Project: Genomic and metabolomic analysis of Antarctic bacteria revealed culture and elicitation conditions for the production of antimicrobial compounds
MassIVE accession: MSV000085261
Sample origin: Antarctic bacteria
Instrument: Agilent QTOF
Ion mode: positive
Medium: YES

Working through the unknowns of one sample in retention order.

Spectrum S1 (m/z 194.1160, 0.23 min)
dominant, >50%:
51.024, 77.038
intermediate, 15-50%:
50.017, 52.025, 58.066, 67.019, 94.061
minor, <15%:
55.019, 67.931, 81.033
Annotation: Tentatively 3,4-Methylenedioxy-N-methylamphetamine (MDMA), CNC(C)Cc1ccc2c(c1)OCO2 (C11H15NO2, [M+H]+).
Ranked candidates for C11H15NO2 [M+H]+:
  3,4-Methylenedioxy-N-methylamphetamine (MDMA), CNC(C)Cc1ccc2c(c1)OCO2 0.69
  none of these 0.31

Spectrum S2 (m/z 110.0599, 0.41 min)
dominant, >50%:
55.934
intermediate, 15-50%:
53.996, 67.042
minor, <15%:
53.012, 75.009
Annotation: Likely formula C6H7NO ([M+H]+, ion C6H8NO+). Much of the strong signal is not assigned to this ion.

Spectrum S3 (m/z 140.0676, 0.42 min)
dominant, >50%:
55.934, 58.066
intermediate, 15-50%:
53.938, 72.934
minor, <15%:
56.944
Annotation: The ion is C5H11NNaO2+. Another ion of the same compound would help confirm this. Much of the strong signal is not assigned to this ion.

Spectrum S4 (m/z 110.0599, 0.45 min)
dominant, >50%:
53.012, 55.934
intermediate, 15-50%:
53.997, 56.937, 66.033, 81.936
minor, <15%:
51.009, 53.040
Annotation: Tentative composition C6H8NO+. Much of the strong signal is not assigned to this ion.

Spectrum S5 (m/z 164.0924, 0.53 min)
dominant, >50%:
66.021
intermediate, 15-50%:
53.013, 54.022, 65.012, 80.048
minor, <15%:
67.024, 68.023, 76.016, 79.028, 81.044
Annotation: Likely 6-dimethylaminopurine, CN(C)c1ncnc2nc[nH]c12 (C7H9N5, [M+H]+).
Ranked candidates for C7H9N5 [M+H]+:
  6-dimethylaminopurine, CN(C)c1ncnc2nc[nH]c12 0.83
  none of these 0.17

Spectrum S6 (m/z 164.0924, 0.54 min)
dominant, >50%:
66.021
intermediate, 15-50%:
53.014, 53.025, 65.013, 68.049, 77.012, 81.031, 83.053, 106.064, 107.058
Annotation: Tentative composition C7H10N5+.
Ranked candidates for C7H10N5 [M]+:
  3,9-dimethyladenine, Cn1cnc2c(N)nc[n+](C)c21 0.30
  2,5,7-trimethyltetrazolo[1,5-a]pyrimidin-8-ium, Cc1cc(C)[n+]2nn(C)nc2n1 0.03
  none of these 0.67

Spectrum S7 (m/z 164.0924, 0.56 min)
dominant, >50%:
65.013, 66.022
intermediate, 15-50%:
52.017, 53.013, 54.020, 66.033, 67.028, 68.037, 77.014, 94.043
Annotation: Tentatively 6-dimethylaminopurine, CN(C)c1ncnc2nc[nH]c12 (C7H9N5, [M+H]+).
Ranked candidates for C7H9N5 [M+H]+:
  6-dimethylaminopurine, CN(C)c1ncnc2nc[nH]c12 0.68
  N,N-dimethylpurin-9-amine, CN(C)n1cnc2cncnc21 0.05
  none of these 0.27

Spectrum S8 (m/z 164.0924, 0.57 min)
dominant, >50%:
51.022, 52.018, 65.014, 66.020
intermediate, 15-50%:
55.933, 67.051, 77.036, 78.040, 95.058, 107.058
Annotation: Likely formula C7H9N5 ([M+H]+, ion C7H10N5+).
